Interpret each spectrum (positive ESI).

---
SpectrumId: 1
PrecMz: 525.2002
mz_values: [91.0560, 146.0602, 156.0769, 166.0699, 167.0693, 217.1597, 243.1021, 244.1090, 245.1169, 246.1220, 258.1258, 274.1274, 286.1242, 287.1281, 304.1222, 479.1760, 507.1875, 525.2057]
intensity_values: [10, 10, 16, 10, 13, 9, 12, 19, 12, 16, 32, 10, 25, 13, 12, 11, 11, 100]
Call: Small ions: 156.0769 C6H10N3O2+. No confident formula. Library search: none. Elutes at 3.4 min.

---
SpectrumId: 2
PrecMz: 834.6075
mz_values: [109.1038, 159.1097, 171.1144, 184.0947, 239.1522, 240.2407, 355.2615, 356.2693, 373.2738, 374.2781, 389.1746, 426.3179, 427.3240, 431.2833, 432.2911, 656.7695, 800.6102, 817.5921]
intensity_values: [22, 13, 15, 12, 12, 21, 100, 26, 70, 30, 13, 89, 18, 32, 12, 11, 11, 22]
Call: Best ion formula, uncertain: C48H84NO10+. Elutes at 3.5 min.

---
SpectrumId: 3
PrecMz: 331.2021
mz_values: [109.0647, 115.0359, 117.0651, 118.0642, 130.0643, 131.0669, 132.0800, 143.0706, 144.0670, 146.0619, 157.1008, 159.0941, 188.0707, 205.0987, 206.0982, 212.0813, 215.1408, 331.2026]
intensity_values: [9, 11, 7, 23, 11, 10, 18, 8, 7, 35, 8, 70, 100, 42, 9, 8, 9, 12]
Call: Small ions: 157.1008 C12H13+, 143.0706 C7H11O3+, 109.0647 C7H9O+. No confident formula. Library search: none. Elutes at 3.7 min.

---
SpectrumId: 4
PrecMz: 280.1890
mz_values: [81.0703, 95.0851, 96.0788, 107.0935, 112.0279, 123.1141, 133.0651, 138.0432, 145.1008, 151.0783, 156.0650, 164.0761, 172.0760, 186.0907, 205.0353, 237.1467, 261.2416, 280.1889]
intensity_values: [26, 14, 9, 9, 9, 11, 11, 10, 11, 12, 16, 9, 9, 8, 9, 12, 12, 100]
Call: Small ions: 145.1008 C11H13+, 95.0851 C7H11+, 81.0703 C6H9+. No confident formula. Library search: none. Elutes at 3.8 min.

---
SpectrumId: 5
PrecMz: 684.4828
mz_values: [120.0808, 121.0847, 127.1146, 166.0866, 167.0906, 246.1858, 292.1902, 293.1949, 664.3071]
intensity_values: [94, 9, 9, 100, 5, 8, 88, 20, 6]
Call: Small ions: 166.0866 C9H12NO2+, 120.0808 C8H10N+. Commonly read as 120.0808 (phenylalanine immonium), though other structures fit. No confident formula. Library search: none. Elutes at 3.9 min.

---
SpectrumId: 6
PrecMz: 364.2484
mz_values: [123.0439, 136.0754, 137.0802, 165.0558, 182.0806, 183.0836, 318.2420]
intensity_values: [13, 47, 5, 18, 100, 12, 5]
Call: Likely N-Dodecanoyl-Tyrosine, CCCCCCCCCCCC(=O)NC(Cc1ccc(O)cc1)C(=O)O or a close isomer (C21H33NO4, [M+H]+). Class: Carboxylic acids and derivatives. (p = 0.81). Elutes at 4.5 min.
Ranked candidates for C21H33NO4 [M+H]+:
  N-Dodecanoyl-Tyrosine, CCCCCCCCCCCC(=O)NC(Cc1ccc(O)cc1)C(=O)O, p=0.81
  other, p=0.19
Assigned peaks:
  123.0439 C7H7O2+
  136.0754 C8H10NO+
  182.0806 C9H12NO3+ (loss of C12H22O)
  318.2420 C20H32NO2+ (loss of CH2O2)

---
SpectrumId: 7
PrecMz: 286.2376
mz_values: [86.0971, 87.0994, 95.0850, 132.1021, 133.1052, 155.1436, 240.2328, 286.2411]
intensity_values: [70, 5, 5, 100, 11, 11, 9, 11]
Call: [M+H]+ of C16H31NO3; a weak lead is 2-(decanoylamino)hexanoic acid, CCCCCCCCCC(=O)NC(CCCC)C(=O)O or something close to it. Class: Carboxylic acids and derivatives. (p = 0.51). Elutes at 4.5 min.
Ranked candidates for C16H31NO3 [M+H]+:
  Leu-C10:0, CCCCCCCCCC(=O)NC(CC(C)C)C(=O)O, p=0.30
  2-(decanoylamino)hexanoic acid, CCCCCCCCCC(=O)NC(CCCC)C(=O)O, p=0.04
  2-(decanoylamino)-3-methylpentanoic acid, CCCCCCCCCC(=O)NC(C(=O)O)C(C)CC (in silico), p=0.03
  other, p=0.63
Assigned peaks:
  86.0971 C5H12N+
  95.0850 C7H11+ (loss of C9H21NO3)
  132.1021 C6H14NO2+ (loss of C10H18O)
  155.1436 C10H19O+ (loss of C6H13NO2)
  240.2328 C15H30NO+ (loss of CH2O2)

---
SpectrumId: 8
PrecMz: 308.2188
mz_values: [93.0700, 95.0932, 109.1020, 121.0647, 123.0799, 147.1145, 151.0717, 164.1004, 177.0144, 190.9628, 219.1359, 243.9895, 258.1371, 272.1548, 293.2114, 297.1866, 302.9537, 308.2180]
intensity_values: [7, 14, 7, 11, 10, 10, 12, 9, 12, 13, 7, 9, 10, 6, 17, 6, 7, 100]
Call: Ion formula C16H31NNaO3+; adduct and structure open. Another ion of the same compound would help confirm this. Elutes at 4.5 min.

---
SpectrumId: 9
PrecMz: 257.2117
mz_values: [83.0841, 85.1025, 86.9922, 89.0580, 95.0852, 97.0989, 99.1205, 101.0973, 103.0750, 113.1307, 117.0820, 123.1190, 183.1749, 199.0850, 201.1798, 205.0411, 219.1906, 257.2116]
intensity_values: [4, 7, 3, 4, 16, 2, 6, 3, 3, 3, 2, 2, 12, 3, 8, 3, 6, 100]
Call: Best ion formula, uncertain: C15H29O3+. Elutes at 4.6 min.

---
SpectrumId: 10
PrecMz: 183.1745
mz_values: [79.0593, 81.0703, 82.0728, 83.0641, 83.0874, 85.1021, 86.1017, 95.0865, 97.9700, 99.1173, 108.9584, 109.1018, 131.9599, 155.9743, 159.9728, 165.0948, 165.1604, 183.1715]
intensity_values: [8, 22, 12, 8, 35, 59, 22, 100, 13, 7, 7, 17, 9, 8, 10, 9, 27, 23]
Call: Ion formula C12H23O+; adduct and structure open. This scan alone may not settle the call. Elutes at 5.2 min.

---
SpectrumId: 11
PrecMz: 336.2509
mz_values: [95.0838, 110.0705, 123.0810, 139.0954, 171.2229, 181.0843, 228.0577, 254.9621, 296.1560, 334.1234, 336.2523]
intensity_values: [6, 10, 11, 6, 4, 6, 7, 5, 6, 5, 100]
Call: Likely formula C18H35NO3 ([M+Na]+, ion C18H35NNaO3+). (p = 0.70). Elutes at 5.3 min.
Ranked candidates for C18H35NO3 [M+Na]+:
  N-palmitoylglycine, CCCCCCCCCCCCCCCC(=O)NCC(=O)O, p=0.46
  other, p=0.54
Assigned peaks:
  123.0810 C8H11O+
  181.0843 C8H14NaO3+ (loss of C10H21N)
  336.2523 C18H35NNaO3+ (precursor)

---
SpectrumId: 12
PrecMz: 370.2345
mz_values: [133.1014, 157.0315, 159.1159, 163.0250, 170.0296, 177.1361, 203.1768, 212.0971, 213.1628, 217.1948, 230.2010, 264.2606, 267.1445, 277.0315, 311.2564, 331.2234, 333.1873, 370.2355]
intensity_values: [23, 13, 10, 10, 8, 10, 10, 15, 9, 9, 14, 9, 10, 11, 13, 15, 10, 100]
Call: Ion formula C21H33NNaO3+; adduct and structure open. Another ion of the same compound would help confirm this. Elutes at 5.3 min.

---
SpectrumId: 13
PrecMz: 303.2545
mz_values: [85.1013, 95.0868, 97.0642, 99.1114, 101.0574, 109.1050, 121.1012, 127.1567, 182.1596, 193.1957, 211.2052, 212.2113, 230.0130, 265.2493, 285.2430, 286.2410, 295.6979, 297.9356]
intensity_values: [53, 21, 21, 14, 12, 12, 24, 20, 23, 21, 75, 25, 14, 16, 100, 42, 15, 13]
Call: Neutral losses: H2O to 285.2430. Small ions: 85.1013 C6H13+. No confident formula. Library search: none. Elutes at 5.4 min.

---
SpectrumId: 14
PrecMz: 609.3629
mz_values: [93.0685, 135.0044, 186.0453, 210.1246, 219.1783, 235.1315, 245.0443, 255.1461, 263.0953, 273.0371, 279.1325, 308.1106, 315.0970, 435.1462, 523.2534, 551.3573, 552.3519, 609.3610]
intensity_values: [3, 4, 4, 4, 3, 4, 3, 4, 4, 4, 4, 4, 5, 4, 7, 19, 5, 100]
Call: Best ion formula, uncertain: C31H54NaO10+. This scan alone may not settle the call. Elutes at 5.4 min.

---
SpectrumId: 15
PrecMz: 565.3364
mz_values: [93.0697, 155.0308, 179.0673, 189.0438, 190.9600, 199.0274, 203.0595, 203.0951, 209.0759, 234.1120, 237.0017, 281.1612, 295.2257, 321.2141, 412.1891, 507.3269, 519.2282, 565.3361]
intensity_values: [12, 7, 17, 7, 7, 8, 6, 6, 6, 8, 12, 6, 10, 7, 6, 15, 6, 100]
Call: Small ions: 93.0697 C7H9+. No confident formula. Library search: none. Elutes at 5.4 min.

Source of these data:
Species: Homo sapiens
Instrument: maXis
Method: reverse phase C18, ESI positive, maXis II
Extract: methanol-water (1:1)
Clinical group: healthy
Material: feces
Study: twin study
Keywords: fecal, NAFLD, twins
